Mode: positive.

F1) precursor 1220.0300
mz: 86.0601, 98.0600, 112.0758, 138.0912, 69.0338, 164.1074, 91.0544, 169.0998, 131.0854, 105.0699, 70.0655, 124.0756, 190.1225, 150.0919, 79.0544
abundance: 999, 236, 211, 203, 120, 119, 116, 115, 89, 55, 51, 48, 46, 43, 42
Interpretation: By mass alone: 164.1074 C10H14NO+, 138.0912 C8H12NO+, 131.0854 C10H11+, 112.0758 C6H10NO+, 105.0699 C8H9+, 98.0600 C5H8NO+, 91.0544 C7H7+, 86.0601 C4H8NO+, 70.0655 C4H8N+, 69.0338 C4H5O+. Retention 3.2 min.

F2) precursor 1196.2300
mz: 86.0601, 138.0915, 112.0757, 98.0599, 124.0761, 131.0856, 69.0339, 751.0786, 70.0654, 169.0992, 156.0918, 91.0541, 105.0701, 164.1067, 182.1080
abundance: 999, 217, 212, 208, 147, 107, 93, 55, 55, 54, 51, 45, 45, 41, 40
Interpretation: By mass alone: 138.0915 C8H12NO+, 131.0856 C10H11+, 124.0761 C7H10NO+, 112.0757 C6H10NO+, 98.0599 C5H8NO+, 86.0601 C4H8NO+, 70.0654 C4H8N+, 69.0339 C4H5O+. Retention 3.3 min.

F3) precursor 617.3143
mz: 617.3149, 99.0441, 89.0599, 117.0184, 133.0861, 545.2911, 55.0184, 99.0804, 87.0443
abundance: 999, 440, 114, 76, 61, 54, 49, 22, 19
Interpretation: [M+Na]+ of C28H50O13; best candidate, uncertain: C#CCOCCOCCOCCOCCOCCOCCOCCOCCOCCOCCOCCOC(=O)C=C. Retention 3.4 min.
Chance of each structure for C28H50O13 [M+Na]+: C#CCOCCOCCOCCOCCOCCOCCOCCOCCOCCOCCOCCOC(=O)C=C: 0.65; none of these: 0.35
Peaks: m/z 55.0184 C3H3O+; m/z 87.0443 C4H7O2+; m/z 89.0599 C4H9O2+; m/z 99.0441 C5H7O2+; m/z 99.0804 C6H11O+; m/z 117.0184 C4H5O4+; m/z 545.2911 C25H46NaO11+ (loss of C3H4O2); m/z 617.3149 precursor

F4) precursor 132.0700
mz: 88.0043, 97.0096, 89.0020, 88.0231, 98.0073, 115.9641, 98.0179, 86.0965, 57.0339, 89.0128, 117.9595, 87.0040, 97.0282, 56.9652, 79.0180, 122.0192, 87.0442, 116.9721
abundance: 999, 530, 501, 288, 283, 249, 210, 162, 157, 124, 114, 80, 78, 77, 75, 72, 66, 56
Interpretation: By mass alone: 86.0965 C5H12N+. Retention 3.8 min.

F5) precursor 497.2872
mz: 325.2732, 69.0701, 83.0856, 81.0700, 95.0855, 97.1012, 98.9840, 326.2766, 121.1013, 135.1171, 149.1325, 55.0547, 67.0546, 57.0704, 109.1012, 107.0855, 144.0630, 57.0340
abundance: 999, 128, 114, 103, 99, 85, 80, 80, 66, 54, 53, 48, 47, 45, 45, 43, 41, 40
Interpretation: A weak lead: LPG 17:1, C23H45O9P, [M+H]+. Retention 4.4 min.
Peaks: m/z 55.0547 C4H7+; m/z 57.0340 C3H5O+; m/z 57.0704 C4H9+; m/z 67.0546 C5H7+; m/z 69.0701 C5H9+; m/z 81.0700 C6H9+; m/z 83.0856 C6H11+; m/z 95.0855 C7H11+; m/z 97.1012 C7H13+; m/z 98.9840 H4O4P+; m/z 107.0855 C8H11+; m/z 109.1012 C8H13+; m/z 121.1013 C9H13+; m/z 135.1171 C10H15+; m/z 149.1325 C11H17+; m/z 325.2732 C20H37O3+

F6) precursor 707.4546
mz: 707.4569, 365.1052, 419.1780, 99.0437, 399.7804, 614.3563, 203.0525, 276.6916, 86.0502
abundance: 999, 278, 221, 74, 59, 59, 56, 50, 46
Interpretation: Composition C34H68NaO13+; not identified further. This ion alone may not settle the call. Retention 4.6 min.

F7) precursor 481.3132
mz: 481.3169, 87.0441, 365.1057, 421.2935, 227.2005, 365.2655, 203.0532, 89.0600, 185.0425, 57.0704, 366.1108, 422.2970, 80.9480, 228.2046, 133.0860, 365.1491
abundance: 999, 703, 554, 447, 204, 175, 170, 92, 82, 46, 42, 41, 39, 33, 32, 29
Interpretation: Neutral losses: C2H4O2 to 421.2935. By mass alone: 89.0600 C4H9O2+, 87.0441 C4H7O2+, 57.0704 C4H9+. Retention 5.4 min.

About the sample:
Source given for the study: environmental samples
Acquired on: Q Exactive
Preparation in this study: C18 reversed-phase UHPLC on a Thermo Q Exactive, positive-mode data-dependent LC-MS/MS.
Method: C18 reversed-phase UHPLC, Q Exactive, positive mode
Title: EMP 500 Metabolomics
